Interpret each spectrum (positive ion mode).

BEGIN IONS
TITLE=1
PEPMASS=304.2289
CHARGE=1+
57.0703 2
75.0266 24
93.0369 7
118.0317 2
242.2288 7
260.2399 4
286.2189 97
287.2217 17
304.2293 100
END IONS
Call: Formula candidates: C16H34NO2S+, score 0.38. Precursor loses H2O to 286.2189. It comes off at 698 s.

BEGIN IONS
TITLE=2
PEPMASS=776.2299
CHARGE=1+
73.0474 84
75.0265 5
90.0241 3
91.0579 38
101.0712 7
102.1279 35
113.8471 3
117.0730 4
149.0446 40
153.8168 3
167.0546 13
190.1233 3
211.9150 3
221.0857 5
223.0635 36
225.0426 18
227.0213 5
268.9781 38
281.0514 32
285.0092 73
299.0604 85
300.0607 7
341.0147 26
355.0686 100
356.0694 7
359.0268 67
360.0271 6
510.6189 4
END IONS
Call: Fragments with one fitting formula: 102.1279 C6H16N+, 101.0712 C4H9N2O+. It comes off at 700 s.

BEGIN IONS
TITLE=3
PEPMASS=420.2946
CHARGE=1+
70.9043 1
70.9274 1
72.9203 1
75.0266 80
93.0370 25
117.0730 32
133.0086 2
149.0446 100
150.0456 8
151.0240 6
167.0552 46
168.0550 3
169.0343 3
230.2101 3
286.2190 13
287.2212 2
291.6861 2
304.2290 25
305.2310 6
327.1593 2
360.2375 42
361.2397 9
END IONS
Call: Formula candidates: C22H46NO2S2+, score 0.68. If right, neutral C22H45NO2S2, [M+H]+. If C22H46NO2S2+: fragments: 360.2375 C19H38NOS2+, 304.2290 C16H34NO2S+, 286.2190 C16H32NOS+, 167.0552 C6H15OS2+, 151.0240 C5H11OS2+, 149.0446 C6H13S2+, 117.0730 C6H13S+, 93.0370 C3H9OS+, 75.0266 C3H7S+. It comes off at 702 s.

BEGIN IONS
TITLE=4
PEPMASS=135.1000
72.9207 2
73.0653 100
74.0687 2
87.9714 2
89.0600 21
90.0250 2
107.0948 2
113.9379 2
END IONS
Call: [M+H]+ of C6H14O3, probably 2-(2-Ethoxyethoxy)ethanol, CCOCCOCCO. Likely class: Organooxygen compounds. It comes off at 703 s.
Peak assignments: 89.0600 C4H9O2+ (loss of C2H6O); 73.0653 C4H9O+ (piece *CCOCC)
Chance of each structure for C6H14O3 [M+H]+: 0.80 2-(2-Ethoxyethoxy)ethanol, CCOCCOCCO; 0.20 none of these

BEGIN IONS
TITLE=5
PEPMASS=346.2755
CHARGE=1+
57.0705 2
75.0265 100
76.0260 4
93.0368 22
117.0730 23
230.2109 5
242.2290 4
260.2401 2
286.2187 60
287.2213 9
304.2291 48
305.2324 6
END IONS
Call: Formula candidates: C19H40NO2S+, score 0.10. Precursor loses C3H6 to 304.2291. It comes off at 704 s.

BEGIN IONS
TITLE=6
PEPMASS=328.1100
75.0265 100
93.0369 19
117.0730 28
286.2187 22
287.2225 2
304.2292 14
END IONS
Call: Formula candidates: C17H18N3O2S+, score 0.41. It comes off at 704 s.

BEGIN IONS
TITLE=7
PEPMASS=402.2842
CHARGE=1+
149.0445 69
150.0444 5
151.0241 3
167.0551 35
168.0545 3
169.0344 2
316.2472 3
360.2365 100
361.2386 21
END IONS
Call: Reads as siloxane background ion. It comes off at 705 s.

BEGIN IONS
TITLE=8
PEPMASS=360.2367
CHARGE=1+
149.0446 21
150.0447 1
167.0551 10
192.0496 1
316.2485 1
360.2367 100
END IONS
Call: Reads as siloxane background ion. It comes off at 707 s.

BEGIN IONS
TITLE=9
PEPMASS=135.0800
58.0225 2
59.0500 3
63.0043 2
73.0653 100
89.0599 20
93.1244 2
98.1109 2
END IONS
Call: Composition C9H11O+; not identified further. It comes off at 707 s.

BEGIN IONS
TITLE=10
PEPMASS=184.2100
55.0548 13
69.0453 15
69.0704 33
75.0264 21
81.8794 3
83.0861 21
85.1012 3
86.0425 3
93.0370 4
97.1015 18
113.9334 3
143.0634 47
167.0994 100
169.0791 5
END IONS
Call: Unknown. It comes off at 708 s.

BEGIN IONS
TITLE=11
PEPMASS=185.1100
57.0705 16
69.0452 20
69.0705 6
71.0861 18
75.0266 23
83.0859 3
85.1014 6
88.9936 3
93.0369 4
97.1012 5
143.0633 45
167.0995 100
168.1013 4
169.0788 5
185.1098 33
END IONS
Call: Precursor loses H2O to 167.0995, C3H6 to 143.0633. Fragments with one fitting formula: 85.1014 C6H13+, 71.0861 C5H11+, 69.0705 C5H9+, 69.0452 C3H5N2+, 57.0705 C4H9+. It comes off at 708 s.

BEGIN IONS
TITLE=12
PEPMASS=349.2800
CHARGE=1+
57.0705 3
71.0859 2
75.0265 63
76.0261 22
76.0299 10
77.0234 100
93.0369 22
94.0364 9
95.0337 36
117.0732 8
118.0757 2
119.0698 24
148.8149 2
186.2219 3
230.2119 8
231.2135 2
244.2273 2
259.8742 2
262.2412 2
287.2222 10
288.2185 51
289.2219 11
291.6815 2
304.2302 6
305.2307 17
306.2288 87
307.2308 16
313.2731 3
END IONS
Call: Fragments with one fitting formula: 119.0698 C5H11O3+, 77.0234 C2H5O3+. It comes off at 708 s.

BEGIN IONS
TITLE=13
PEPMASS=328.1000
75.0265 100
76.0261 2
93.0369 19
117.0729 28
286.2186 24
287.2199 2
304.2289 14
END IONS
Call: Formula candidates: C18H18NO3S+, score 0.42. It comes off at 709 s.

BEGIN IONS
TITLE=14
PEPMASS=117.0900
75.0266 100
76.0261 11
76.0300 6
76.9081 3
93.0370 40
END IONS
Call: Composition C6H13O2+; not identified further. A better scan would help confirm this. Some main peaks are unassigned, so the spectrum may be mixed. It comes off at 711 s.

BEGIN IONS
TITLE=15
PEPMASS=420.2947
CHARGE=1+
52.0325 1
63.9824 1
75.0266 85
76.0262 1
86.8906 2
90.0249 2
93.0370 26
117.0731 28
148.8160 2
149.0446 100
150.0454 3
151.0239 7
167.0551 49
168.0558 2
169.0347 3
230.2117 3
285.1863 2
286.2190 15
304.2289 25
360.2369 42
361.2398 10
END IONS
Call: Formula candidates: C22H46NO2S2+, score 0.67. If right, neutral C22H45NO2S2, [M+H]+. If C22H46NO2S2+: fragments: 360.2369 C19H38NOS2+, 304.2289 C16H34NO2S+, 286.2190 C16H32NOS+, 167.0551 C6H15OS2+, 151.0239 C5H11OS2+, 149.0446 C6H13S2+, 117.0731 C6H13S+, 93.0370 C3H9OS+, 75.0266 C3H7S+. It comes off at 713 s.

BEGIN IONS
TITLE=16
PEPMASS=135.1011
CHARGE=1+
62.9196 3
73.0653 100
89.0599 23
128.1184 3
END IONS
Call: [M+H]+ of C6H14O3, probably 2-(2-Ethoxyethoxy)ethanol, CCOCCOCCO. Likely class: Organooxygen compounds. It comes off at 714 s.
Peak assignments: 89.0599 C4H9O2+ (loss of C2H6O); 73.0653 C4H9O+ (piece *CCOCC)
Chance of each structure for C6H14O3 [M+H]+: 0.78 2-(2-Ethoxyethoxy)ethanol, CCOCCOCCO; 0.22 none of these

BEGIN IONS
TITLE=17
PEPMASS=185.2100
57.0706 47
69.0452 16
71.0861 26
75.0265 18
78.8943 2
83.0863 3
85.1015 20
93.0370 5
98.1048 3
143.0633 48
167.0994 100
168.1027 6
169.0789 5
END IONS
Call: Unknown. It comes off at 714 s.

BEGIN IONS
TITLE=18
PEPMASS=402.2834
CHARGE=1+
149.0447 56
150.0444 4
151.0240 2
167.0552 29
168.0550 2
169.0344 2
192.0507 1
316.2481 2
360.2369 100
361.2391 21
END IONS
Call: Reads as siloxane background ion. It comes off at 715 s.

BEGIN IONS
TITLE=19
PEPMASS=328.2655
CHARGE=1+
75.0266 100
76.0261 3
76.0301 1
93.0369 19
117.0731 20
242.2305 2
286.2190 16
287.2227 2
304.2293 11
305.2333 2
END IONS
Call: Formula candidates: C19H38NOS+, score 0.35. Precursor loses C3H6 to 286.2190. It comes off at 716 s.

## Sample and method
Organisms in the study include: Bacteria, Fungi
MS platform: Q Exactive Plus
Preparation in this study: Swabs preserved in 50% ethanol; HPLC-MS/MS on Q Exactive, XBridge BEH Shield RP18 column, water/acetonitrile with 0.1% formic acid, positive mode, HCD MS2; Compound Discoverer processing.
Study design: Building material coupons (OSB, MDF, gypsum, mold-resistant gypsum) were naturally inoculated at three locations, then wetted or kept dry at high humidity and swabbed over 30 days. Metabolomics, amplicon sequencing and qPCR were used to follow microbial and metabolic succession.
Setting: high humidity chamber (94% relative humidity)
Material: building material coupon swab
Study: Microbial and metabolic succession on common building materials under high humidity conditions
